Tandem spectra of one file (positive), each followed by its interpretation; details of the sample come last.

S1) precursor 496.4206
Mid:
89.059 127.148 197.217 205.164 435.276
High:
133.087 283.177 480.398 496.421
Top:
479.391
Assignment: Tentative composition C26H58NO7+. It comes off at 437 s.
Ranked candidates for C26H54O7 [M+NH4]+: 3,6,9,12,15,18-Hexaoxadotriacontan-1-ol, CCCCCCCCCCCCCCOCCOCCOCCOCCOCCOCCO, p=39%; not listed, p=61%
Peak assignments: 496.421 C26H58NO7+ (precursor); 479.391 C26H55O7+; 127.148 C9H19+

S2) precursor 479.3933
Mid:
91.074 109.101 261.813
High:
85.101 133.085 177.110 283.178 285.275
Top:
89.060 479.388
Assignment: Small ions: 109.101 C8H13+, 91.074 C4H11O2+, 89.060 C4H9O2+, 85.101 C6H13+. Possible markers: 89.060 (polyethylene glycol unit). It comes off at 438 s.

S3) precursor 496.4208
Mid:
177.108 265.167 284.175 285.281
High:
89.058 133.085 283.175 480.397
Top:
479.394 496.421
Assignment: Tentatively 3,6,9,12,15,18-Hexaoxadotriacontan-1-ol, CCCCCCCCCCCCCCOCCOCCOCCOCCOCCOCCO or a related isomer (C26H54O7, [M+NH4]+). Class: Organooxygen compounds. It comes off at 438 s.
Ranked candidates for C26H54O7 [M+NH4]+: 3,6,9,12,15,18-Hexaoxadotriacontan-1-ol, CCCCCCCCCCCCCCOCCOCCOCCOCCOCCOCCO, p=65%; not listed, p=35%
Peak assignments: 496.421 C26H58NO7+ (precursor); 479.394 C26H55O7+; 283.175 C12H27O7+

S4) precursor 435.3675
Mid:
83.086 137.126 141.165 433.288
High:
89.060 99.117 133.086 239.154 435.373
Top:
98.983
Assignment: The ion is C24H51O6+. A better scan would help confirm this. Much of the strong signal is not assigned to this ion. It comes off at 438 s.

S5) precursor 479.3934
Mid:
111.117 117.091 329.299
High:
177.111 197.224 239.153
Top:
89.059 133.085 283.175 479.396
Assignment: Formula candidates: C26H55O7+, score 0.56. The first would be C26H54O7 as [M+H]+. If C26H55O7+: main product ions: 283.175 C12H27O7+, 117.091 C6H13O2+, 111.117 C8H15+. It comes off at 439 s.

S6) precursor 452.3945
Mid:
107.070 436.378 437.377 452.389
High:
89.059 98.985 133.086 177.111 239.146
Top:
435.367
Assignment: Likely formula C24H50O6 ([M+NH4]+, ion C24H54NO6+). Class: Organooxygen compounds. A better scan would help confirm this. It comes off at 439 s.
Ranked candidates for C24H50O6 [M+NH4]+: CCCCCCCCCCCCCCOCCOCCOCCOCCOCCO, p=47%; not listed, p=53%
Peak assignments: 452.389 C24H54NO6+ (precursor); 435.367 C24H51O6+; 239.146 C10H23O6+; 107.070 C4H11O3+

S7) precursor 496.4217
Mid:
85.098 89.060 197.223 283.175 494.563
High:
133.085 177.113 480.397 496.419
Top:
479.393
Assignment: Tentative composition C26H58NO7+. A better scan would help confirm this. It comes off at 440 s.
Ranked candidates for C26H54O7 [M+NH4]+: 3,6,9,12,15,18-Hexaoxadotriacontan-1-ol, CCCCCCCCCCCCCCOCCOCCOCCOCCOCCOCCO, p=25%; not listed, p=75%
Peak assignments: 496.419 C26H58NO7+ (precursor); 479.393 C26H55O7+; 283.175 C12H27O7+

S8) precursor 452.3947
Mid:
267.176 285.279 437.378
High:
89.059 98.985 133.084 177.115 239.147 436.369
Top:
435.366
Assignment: Tentative composition C24H54NO6+. Another ion of the same compound would help confirm this. It comes off at 440 s.
Peak assignments: 435.366 C24H51O6+; 239.147 C10H23O6+

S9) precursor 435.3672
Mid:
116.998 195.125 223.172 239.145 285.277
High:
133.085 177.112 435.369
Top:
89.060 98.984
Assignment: Likely formula C24H50O6 ([M+H]+, ion C24H51O6+). Much of the strong signal is not assigned to this ion. It comes off at 441 s.

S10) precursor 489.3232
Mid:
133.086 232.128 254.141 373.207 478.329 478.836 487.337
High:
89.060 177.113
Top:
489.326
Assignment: Small ions: 133.086 C6H13O3+, 89.060 C4H9O2+. Possible markers: 133.086 (polyethylene glycol unit), 89.060 (polyethylene glycol unit). It comes off at 443 s.

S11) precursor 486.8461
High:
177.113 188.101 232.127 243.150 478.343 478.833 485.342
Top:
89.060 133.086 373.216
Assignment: Small ions: 133.086 C6H13O3+, 89.060 C4H9O2+. Possible markers: 133.086 (polyethylene glycol unit), 89.060 (polyethylene glycol unit). It comes off at 444 s.

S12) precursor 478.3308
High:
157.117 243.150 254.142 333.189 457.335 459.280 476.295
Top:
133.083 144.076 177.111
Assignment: Small ions: 144.076 C5H10N3O2+. It comes off at 444 s.

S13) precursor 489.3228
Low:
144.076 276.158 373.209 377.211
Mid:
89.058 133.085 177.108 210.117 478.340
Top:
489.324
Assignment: Small ions: 144.076 C5H10N3O2+. It comes off at 444 s.

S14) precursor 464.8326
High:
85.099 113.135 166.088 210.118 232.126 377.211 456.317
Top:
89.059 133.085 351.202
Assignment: Small ions: 89.059 C4H9O2+. Possible markers: 89.059 (polyethylene glycol unit). It comes off at 445 s.

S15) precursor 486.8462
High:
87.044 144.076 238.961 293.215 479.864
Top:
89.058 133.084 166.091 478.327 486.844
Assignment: Small ions: 144.076 C5H10N3O2+, 87.044 C4H7O2+. It comes off at 445 s.

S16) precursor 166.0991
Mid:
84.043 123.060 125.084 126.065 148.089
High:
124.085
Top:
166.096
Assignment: Losses from the precursor: H2O to 148.089. It comes off at 451 s.

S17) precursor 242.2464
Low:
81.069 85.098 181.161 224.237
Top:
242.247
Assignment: The ion is C15H32NO+. A better scan would help confirm this. It comes off at 455 s.
Ranked candidates for C15H31NO [M+H]+: octapinol, CCCC(CCC)CC1CCN(CCO)CC1, p=11%; 6-Acetamidotridecane, CCCCCCCC(CCCCC)NC(C)=O, p=8%; not listed, p=81%
Peak assignments: 242.247 C15H32NO+ (precursor); 224.237 C15H30N+; 81.069 C6H9+

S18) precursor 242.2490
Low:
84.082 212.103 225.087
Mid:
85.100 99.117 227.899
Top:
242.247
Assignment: Tentative composition C15H32NO+. A better scan would help confirm this. It comes off at 459 s.

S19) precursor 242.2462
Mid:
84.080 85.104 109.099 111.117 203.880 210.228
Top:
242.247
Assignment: Tentative composition C15H32NO+. A better scan would help confirm this. It comes off at 460 s.

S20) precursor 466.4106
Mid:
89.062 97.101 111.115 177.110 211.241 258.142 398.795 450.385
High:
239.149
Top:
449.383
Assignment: Likely formula C25H52O6 ([M+NH4]+, ion C25H56NO6+). A better scan would help confirm this. It comes off at 460 s.
Ranked candidates for C25H52O6 [M+NH4]+: CCCCCCCCCCCCCCCOCCOCCOCCOCCOCCO, p=46%; not listed, p=54%
Peak assignments: 449.383 C25H53O6+; 239.149 C10H23O6+; 211.241 C15H31+; 97.101 C7H13+

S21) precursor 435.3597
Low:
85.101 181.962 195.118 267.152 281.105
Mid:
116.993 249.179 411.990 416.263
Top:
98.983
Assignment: [M+H]+ of C24H51O4P; best candidate, uncertain: Tris(2-ethylhexyl)phosphate, CCCCC(CC)COP(=O)(OCC(CC)CCCC)OCC(CC)CCCC. Class: Organic phosphoric acids and derivatives. A better scan would help confirm this. It comes off at 467 s.
Ranked candidates for C24H51O4P [M+H]+: Tris(2-ethylhexyl)phosphate, CCCCC(CC)COP(=O)(OCC(CC)CCCC)OCC(CC)CCCC, p=52%; trioctyl phosphate, CCCCCCCCOP(=O)(OCCCCCCCC)OCCCCCCCC, p=12%; tris(6-methylheptan-2-yl) phosphate, CC(C)CCCC(C)OP(=O)(OC(C)CCCC(C)C)OC(C)CCCC(C)C, p=5%; trioctan-4-yl phosphate, CCCCC(CCC)OP(=O)(OC(CCC)CCCC)OC(CCC)CCCC, p=4%; tris(5-methylheptyl) phosphate, CCC(C)CCCCOP(=O)(OCCCCC(C)CC)OCCCCC(C)CC, p=4%; not listed, p=23%
Peak assignments: 98.983 H4O4P+

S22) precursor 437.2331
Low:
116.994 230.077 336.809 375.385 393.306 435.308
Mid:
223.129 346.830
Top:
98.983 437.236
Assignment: Formula candidates: C18H38NaO10+, score 0.21. It comes off at 469 s.

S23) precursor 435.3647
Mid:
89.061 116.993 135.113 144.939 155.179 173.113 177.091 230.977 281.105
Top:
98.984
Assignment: Tentative composition C24H51O6+. May be an in-source fragment. Much of the strong signal is not assigned to this ion. It comes off at 472 s.

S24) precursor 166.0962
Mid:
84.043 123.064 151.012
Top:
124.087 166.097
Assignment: Tentative composition C8H12N3O+. A better scan would help confirm this. It comes off at 475 s.
Peak assignments: 166.097 C8H12N3O+ (precursor); 124.087 C6H10N3+; 84.043 C4H6NO+

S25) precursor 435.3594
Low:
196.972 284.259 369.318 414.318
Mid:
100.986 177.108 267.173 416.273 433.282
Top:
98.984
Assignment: Tentatively Tris(2-ethylhexyl)phosphate, CCCCC(CC)COP(=O)(OCC(CC)CCCC)OCC(CC)CCCC or a related isomer (C24H51O4P, [M+H]+). Class: Organic phosphoric acids and derivatives. It comes off at 475 s.
Ranked candidates for C24H51O4P [M+H]+: Tris(2-ethylhexyl)phosphate, CCCCC(CC)COP(=O)(OCC(CC)CCCC)OCC(CC)CCCC, p=33%; didodecyl hydrogen phosphate, CCCCCCCCCCCCOP(=O)(O)OCCCCCCCCCCCC, p=7%; trioctyl phosphate, CCCCCCCCOP(=O)(OCCCCCCCC)OCCCCCCCC, p=3%; not listed, p=57%
Peak assignments: 98.984 H4O4P+

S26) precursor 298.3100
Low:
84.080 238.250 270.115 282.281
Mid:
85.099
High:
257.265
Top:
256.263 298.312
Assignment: Formula candidates: C19H40NO+, score 0.65. The first would be C19H39NO as [M+H]+. Losses from the precursor: C3H6 to 256.263. It comes off at 476 s.

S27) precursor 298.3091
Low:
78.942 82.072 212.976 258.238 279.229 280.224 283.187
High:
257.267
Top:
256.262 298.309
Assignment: Likely formula C19H39NO ([M+H]+, ion C19H40NO+). Class: Fatty Acyls. A better scan would help confirm this. It comes off at 478 s.
Peak assignments: 298.309 C19H40NO+ (precursor); 256.262 C16H34NO+

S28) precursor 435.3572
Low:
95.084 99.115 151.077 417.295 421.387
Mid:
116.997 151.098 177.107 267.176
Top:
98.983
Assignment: Likely formula C24H51O4P ([M+H]+, ion C24H52O4P+). Class: Organic phosphoric acids and derivatives. A better scan would help confirm this. It comes off at 478 s.
Ranked candidates for C24H51O4P [M+H]+: Tris(2-ethylhexyl)phosphate, CCCCC(CC)COP(=O)(OCC(CC)CCCC)OCC(CC)CCCC, p=18%; trioctyl phosphate, CCCCCCCCOP(=O)(OCCCCCCCC)OCCCCCCCC, p=3%; not listed, p=79%
Peak assignments: 98.983 H4O4P+

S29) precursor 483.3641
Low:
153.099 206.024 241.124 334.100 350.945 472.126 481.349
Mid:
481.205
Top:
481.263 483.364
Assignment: Tentative composition C26H52NaO6+. Another ion of the same compound would help confirm this. It comes off at 490 s.

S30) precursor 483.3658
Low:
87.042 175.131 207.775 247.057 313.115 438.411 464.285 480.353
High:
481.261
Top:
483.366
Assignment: Tentative composition C26H52NaO6+. Another ion of the same compound would help confirm this. It comes off at 490 s.

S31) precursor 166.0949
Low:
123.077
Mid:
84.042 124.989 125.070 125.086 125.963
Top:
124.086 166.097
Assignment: Likely formula C8H11N3O ([M+H]+, ion C8H12N3O+). It comes off at 492 s.
Ranked candidates for C8H11N3O [M+H]+: CC(=O)Nc1ccc(C)c(N)n1 (in silico), p=8%; CC(=O)Nc1cc(C)cc(N)n1 (in silico), p=4%; CC(=O)Nc1nc(N)ccc1C (in silico), p=3%; not listed, p=85%
Peak assignments: 166.097 C8H12N3O+ (precursor); 125.070 C6H9N2O+; 124.086 C6H10N3+

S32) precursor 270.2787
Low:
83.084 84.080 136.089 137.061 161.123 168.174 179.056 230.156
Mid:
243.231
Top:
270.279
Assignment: Tentative composition C17H36NO+. It comes off at 493 s.

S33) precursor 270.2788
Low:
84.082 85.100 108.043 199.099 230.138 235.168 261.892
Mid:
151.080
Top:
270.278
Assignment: The ion is C17H36NO+. A better scan would help confirm this. It comes off at 494 s.

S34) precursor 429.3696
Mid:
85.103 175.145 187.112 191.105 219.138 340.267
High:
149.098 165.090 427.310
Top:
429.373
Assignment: The ion is C29H49O2+. A better scan would help confirm this. It comes off at 498 s.

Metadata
Source: Homo sapiens
Instrument: maXis impact HD
Study design: Untargeted stool metabolomics of citizen-scientist fecal swabs from the American Gut Project. Samples were chosen to compare people who reported recent antibiotic use with those who reported none, and people who eat many versus few plant types per week.
This injection: material: stool (fecal swab); method: reverse-phase C18 LC-MS, maXis Impact HD qTOF; extract: 90% ethanol-water
Title: American Gut Phase 1 - Metabolomics
MassIVE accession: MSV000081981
